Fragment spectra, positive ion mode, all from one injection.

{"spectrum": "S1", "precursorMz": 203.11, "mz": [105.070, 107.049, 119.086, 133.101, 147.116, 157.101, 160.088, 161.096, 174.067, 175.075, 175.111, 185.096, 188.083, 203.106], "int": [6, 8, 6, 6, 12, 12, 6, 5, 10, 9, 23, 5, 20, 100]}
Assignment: No formula scored well. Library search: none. Eluted at 232 s.

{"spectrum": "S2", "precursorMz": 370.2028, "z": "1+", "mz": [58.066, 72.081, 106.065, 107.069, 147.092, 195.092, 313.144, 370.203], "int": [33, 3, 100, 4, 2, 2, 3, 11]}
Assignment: Low-mass fragments fit 106.065 C7H8N+, 58.066 C3H8N+. No formula scored well. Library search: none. Eluted at 230 s.

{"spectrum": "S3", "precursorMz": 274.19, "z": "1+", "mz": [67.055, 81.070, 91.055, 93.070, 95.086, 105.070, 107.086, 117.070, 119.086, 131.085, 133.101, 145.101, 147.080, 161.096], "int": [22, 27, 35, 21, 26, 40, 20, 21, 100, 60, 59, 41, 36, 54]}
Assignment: Low-mass fragments fit 145.101 C11H13+, 133.101 C10H13+, 131.085 C10H11+, 119.086 C9H11+, 117.070 C9H9+, 107.086 C8H11+, 105.070 C8H9+, 95.086 C7H11+, 93.070 C7H9+, 91.055 C7H7+, 81.070 C6H9+, 67.055 C5H7+. Often a marker: 91.055 (benzyl or tropylium); isomers are possible. No formula scored well. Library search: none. Eluted at 221 s.

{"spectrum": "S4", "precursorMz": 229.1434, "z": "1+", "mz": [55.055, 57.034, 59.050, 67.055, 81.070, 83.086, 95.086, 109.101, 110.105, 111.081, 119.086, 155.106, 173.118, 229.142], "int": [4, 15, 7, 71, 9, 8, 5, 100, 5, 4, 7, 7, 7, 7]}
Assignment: Low-mass fragments fit 173.118 C9H17O3+, 109.101 C8H13+, 95.086 C7H11+, 83.086 C6H11+, 81.070 C6H9+, 67.055 C5H7+, 59.050 C3H7O+, 57.034 C3H5O+. No formula scored well. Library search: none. Eluted at 221 s.

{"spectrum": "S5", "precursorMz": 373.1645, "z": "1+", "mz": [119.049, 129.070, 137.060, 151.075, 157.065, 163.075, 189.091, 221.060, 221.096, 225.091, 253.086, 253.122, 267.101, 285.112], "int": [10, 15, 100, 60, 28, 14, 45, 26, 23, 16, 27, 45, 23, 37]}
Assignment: Low-mass fragments fit 129.070 C10H9+. No formula scored well. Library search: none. Eluted at 218 s.

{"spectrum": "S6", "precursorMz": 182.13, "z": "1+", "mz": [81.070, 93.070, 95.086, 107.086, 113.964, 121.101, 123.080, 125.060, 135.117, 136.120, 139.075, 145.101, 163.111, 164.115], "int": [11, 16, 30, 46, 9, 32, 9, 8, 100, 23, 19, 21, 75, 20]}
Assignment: Low-mass fragments fit 135.117 C10H15+, 125.060 C7H9O2+, 123.080 C8H11O+, 107.086 C8H11+, 95.086 C7H11+, 93.070 C7H9+, 81.070 C6H9+. No formula scored well. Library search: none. Eluted at 222 s.

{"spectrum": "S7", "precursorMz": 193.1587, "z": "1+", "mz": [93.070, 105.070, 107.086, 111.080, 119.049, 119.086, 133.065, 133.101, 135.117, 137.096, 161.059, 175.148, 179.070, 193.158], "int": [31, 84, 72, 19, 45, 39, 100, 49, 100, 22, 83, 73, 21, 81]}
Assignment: Low-mass fragments fit 135.117 C10H15+, 133.101 C10H13+, 119.086 C9H11+, 107.086 C8H11+, 105.070 C8H9+, 93.070 C7H9+. No formula scored well. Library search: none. Eluted at 228 s.

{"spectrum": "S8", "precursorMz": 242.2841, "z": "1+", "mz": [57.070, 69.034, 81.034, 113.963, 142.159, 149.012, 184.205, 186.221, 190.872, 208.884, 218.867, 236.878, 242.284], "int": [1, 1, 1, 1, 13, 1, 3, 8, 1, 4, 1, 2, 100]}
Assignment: Low-mass fragments fit 142.159 C9H20N+, 57.070 C4H9+. No formula scored well. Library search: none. Eluted at 223 s.

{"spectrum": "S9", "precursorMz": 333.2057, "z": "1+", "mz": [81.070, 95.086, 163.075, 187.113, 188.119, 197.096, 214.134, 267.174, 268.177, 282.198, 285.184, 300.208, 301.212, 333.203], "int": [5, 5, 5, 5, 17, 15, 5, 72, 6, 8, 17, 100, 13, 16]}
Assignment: Low-mass fragments fit 95.086 C7H11+, 81.070 C6H9+. No formula scored well. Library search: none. Eluted at 235 s.

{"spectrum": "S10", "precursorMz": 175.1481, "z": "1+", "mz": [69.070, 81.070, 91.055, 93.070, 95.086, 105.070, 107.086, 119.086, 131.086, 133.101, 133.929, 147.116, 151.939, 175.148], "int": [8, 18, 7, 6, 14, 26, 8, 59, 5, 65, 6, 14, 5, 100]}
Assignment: Low-mass fragments fit 133.101 C10H13+, 131.086 C10H11+, 119.086 C9H11+, 107.086 C8H11+, 105.070 C8H9+, 95.086 C7H11+, 93.070 C7H9+, 91.055 C7H7+, 81.070 C6H9+, 69.070 C5H9+. No formula scored well. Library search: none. Eluted at 229 s.

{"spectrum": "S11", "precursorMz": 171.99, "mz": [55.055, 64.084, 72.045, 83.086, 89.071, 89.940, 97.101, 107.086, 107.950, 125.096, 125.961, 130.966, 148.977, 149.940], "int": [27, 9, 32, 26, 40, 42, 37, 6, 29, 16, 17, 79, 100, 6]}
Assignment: Reads as inorganic or metal-containing ion. Confidence 0.80. Eluted at 226 s.

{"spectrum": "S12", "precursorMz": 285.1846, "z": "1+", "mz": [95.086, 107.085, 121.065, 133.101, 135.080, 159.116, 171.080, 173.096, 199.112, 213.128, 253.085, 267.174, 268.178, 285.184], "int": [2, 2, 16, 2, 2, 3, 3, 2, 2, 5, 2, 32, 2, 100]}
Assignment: Low-mass fragments fit 133.101 C10H13+, 107.085 C8H11+, 95.086 C7H11+. No formula scored well. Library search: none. Eluted at 223 s.

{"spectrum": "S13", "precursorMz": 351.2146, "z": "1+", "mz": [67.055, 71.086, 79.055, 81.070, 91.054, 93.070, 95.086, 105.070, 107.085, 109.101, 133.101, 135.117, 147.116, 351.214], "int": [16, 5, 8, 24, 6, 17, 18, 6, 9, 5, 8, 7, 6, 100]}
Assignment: Low-mass fragments fit 147.116 C11H15+, 135.117 C10H15+, 133.101 C10H13+, 109.101 C8H13+, 107.085 C8H11+, 105.070 C8H9+, 95.086 C7H11+, 93.070 C7H9+, 91.054 C7H7+, 81.070 C6H9+, 79.055 C6H7+, 71.086 C5H11+, 67.055 C5H7+. Often a marker: 91.054 (benzyl or tropylium); isomers are possible. No formula scored well. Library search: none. Eluted at 223 s.

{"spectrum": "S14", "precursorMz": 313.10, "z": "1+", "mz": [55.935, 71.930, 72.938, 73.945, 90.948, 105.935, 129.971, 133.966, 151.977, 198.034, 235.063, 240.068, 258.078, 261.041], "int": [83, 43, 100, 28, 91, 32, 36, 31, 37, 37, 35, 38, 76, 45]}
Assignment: Reads as iron adduct ion (FeC10H27NO4S+). Confidence 0.80. Eluted at 227 s.

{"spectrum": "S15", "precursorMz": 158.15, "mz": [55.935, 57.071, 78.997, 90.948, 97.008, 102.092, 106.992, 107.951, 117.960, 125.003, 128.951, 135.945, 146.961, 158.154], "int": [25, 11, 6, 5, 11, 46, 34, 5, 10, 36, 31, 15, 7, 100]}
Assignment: No formula scored well. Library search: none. Eluted at 233 s.

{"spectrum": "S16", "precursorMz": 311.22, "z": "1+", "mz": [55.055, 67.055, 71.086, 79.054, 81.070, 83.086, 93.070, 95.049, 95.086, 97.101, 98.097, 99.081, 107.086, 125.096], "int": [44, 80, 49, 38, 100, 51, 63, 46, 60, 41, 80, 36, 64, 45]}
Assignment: Low-mass fragments fit 107.086 C8H11+, 99.081 C6H11O+, 98.097 C6H12N+, 97.101 C7H13+, 95.086 C7H11+, 95.049 C6H7O+, 93.070 C7H9+, 83.086 C6H11+, 81.070 C6H9+, 79.054 C6H7+, 71.086 C5H11+, 67.055 C5H7+, 55.055 C4H7+. No formula scored well. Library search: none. Eluted at 235 s.

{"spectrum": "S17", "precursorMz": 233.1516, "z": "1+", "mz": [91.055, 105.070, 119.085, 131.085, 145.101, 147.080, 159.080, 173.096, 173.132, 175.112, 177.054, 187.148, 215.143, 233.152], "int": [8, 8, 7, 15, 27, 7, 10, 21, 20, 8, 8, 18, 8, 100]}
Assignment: Low-mass fragments fit 173.132 C13H17+, 145.101 C11H13+, 131.085 C10H11+, 119.085 C9H11+. No formula scored well. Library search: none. Eluted at 221 s.

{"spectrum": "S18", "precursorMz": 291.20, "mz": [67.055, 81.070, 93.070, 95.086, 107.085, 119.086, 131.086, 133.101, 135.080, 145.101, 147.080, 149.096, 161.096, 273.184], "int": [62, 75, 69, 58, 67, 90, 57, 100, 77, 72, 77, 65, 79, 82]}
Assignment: Low-mass fragments fit 81.070 C6H9+, 67.055 C5H7+. No formula scored well. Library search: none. Eluted at 232 s.

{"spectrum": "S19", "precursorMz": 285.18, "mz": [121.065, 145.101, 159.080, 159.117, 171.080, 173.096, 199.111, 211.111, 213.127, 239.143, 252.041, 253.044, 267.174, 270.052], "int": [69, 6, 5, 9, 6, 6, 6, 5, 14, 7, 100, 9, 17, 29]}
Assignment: Low-mass fragments fit 121.065 C8H9O+. No formula scored well. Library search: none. Eluted at 227 s.

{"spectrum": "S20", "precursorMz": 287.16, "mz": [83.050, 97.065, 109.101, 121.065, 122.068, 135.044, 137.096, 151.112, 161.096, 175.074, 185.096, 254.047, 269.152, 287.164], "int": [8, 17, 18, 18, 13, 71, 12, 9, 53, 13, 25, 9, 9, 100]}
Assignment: Low-mass fragments fit 151.112 C10H15O+, 109.101 C8H13+, 97.065 C6H9O+, 83.050 C5H7O+. No formula scored well. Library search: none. Eluted at 227 s.

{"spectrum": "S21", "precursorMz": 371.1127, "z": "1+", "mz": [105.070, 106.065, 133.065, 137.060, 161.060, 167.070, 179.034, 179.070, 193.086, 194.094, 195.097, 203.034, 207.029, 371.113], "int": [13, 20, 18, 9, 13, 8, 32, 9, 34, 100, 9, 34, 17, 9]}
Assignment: Low-mass fragments fit 106.065 C7H8N+, 105.070 C8H9+. No formula scored well. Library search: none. Eluted at 234 s.

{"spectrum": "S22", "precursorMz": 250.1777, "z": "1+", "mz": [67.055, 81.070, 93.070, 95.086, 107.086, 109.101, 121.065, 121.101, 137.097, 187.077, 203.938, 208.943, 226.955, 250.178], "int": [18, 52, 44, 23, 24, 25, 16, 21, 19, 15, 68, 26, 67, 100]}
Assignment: Low-mass fragments fit 109.101 C8H13+, 95.086 C7H11+, 81.070 C6H9+, 67.055 C5H7+. No formula scored well. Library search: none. Eluted at 234 s.

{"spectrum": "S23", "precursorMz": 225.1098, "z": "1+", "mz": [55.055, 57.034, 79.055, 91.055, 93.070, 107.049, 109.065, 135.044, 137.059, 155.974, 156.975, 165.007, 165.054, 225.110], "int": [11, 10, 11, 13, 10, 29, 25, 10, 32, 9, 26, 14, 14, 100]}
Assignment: Low-mass fragments fit 57.034 C3H5O+, 55.055 C4H7+. No formula scored well. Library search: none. Eluted at 220 s.

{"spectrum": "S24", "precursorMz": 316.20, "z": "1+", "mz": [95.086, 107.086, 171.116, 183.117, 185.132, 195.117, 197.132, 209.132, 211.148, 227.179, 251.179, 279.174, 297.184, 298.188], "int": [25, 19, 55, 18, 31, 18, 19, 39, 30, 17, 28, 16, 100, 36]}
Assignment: Low-mass fragments fit 171.116 C13H15+, 107.086 C8H11+, 95.086 C7H11+. No formula scored well. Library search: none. Eluted at 219 s.

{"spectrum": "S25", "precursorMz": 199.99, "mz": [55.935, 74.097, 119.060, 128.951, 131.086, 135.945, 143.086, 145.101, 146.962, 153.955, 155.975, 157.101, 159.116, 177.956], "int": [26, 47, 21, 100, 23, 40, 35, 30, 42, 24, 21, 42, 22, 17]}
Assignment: Reads as iron adduct ion (FeC4H13O3Cl+). Confidence 0.94. Eluted at 224 s.

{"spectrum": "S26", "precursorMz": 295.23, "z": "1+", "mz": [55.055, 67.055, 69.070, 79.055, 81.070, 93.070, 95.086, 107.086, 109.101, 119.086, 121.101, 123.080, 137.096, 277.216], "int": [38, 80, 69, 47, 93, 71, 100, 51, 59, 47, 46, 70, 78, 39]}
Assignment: Low-mass fragments fit 95.086 C7H11+, 93.070 C7H9+, 81.070 C6H9+, 79.055 C6H7+, 69.070 C5H9+, 67.055 C5H7+, 55.055 C4H7+. No formula scored well. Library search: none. Eluted at 236 s.

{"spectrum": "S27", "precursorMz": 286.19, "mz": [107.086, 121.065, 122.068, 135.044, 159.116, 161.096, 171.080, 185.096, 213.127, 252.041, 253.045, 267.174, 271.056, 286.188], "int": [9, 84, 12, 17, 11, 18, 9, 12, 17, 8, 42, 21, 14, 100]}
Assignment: Low-mass fragments fit 159.116 C12H15+, 121.065 C8H9O+, 107.086 C8H11+. No formula scored well. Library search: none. Eluted at 226 s.

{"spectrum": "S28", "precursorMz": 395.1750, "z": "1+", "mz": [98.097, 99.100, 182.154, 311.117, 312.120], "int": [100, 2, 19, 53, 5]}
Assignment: Low-mass fragments fit 98.097 C6H12N+. No formula scored well. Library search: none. Eluted at 225 s.

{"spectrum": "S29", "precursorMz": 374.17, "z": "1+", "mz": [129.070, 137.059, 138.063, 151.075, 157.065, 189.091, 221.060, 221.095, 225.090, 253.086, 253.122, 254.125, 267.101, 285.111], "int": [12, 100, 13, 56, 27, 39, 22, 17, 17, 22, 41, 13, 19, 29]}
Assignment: Low-mass fragments fit 129.070 C10H9+. No formula scored well. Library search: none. Eluted at 219 s.

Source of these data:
Sample origin: Euphorbiaceae
Mass spectrometer: Q-Exactive Plus
Study design: A collection of crude ethyl acetate extracts from New Caledonian Euphorbiaceae plant species, profiled by untargeted LC-MS/MS for natural product discovery and molecular networking. Each run is a different plant sample, so there is no designed comparison between conditions.
Preparation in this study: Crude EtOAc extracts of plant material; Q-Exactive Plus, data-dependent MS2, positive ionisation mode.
Material: plant crude extract
Method: Q-Exactive Plus, ddMS2, positive mode
Extract: ethyl acetate
Setting: New Caledonia
Study: New Caledonian Euphorbiaceae part1
Keywords: euphorbiaceae, new-caledonia
